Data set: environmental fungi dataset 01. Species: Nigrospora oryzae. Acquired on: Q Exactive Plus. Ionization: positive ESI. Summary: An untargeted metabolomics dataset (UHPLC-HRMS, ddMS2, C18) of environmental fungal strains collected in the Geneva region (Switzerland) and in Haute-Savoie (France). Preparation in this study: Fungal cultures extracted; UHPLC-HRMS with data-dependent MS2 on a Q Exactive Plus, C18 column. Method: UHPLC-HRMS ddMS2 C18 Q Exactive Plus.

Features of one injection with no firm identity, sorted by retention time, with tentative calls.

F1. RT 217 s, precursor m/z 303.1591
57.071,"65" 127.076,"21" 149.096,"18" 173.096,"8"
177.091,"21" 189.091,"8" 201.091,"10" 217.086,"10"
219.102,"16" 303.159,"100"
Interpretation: Low-mass fragments fit 149.096 C10H13O+, 127.076 C7H11O2+.

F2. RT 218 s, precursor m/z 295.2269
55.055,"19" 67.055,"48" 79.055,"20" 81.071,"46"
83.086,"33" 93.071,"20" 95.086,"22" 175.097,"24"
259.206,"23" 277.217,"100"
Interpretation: Low-mass fragments fit 95.086 C7H11+, 93.071 C7H9+.

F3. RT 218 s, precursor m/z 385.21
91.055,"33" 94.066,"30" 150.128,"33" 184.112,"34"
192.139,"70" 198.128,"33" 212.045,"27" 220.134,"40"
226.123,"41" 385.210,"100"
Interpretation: Low-mass fragments fit 150.128 C10H16N+, 94.066 C6H8N+, 91.055 C7H7+. Possible markers: 91.055 (benzyl or tropylium).

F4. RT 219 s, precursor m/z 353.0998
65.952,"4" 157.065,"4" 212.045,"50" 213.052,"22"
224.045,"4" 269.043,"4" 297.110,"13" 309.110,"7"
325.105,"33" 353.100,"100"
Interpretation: Unknown.

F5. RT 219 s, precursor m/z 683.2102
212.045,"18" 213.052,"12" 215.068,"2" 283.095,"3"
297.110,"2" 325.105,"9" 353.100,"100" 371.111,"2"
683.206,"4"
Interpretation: No confident match or formula.

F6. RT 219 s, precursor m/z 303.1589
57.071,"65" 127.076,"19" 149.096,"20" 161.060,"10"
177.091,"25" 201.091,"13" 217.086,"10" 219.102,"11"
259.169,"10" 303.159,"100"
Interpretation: Low-mass fragments fit 149.096 C10H13O+, 127.076 C7H11O2+.

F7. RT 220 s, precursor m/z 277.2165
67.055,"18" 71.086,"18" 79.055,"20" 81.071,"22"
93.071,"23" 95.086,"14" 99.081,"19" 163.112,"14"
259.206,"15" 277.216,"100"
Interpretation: Low-mass fragments fit 163.112 C11H15O+, 99.081 C6H11O+, 95.086 C7H11+, 93.071 C7H9+.

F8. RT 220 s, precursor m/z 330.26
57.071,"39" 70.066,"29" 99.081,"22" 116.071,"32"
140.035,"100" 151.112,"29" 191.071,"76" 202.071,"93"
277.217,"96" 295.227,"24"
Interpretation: Low-mass fragments fit 116.071 C5H10NO2+, 99.081 C6H11O+.

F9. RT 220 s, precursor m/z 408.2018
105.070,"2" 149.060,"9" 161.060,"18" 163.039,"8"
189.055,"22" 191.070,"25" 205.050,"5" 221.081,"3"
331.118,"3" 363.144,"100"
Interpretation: Not annotated.

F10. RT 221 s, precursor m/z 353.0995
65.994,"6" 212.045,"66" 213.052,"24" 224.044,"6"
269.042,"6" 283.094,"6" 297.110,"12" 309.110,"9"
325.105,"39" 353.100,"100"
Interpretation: Unknown.

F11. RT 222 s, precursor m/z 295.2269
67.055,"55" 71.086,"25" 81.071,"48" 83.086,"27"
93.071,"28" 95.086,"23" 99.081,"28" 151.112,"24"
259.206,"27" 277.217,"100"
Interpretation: Low-mass fragments fit 151.112 C10H15O+, 99.081 C6H11O+, 95.086 C7H11+, 93.071 C7H9+.

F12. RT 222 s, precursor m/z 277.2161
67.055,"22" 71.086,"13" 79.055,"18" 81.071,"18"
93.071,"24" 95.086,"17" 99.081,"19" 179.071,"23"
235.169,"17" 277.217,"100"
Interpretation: Low-mass fragments fit 99.081 C6H11O+, 95.086 C7H11+, 93.071 C7H9+.

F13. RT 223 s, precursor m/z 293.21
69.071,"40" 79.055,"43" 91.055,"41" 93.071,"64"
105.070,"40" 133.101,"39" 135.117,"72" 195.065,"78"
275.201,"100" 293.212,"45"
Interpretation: Low-mass fragments fit 135.117 C10H15+, 133.101 C10H13+, 105.070 C8H9+, 93.071 C7H9+, 91.055 C7H7+. Possible markers: 91.055 (benzyl or tropylium).

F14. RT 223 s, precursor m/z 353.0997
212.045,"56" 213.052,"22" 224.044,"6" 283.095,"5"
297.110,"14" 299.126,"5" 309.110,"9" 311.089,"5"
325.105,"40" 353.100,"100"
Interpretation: Unassigned.

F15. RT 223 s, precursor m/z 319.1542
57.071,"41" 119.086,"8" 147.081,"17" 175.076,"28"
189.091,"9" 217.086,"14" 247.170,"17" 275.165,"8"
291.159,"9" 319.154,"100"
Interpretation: Low-mass fragments fit 119.086 C9H11+.
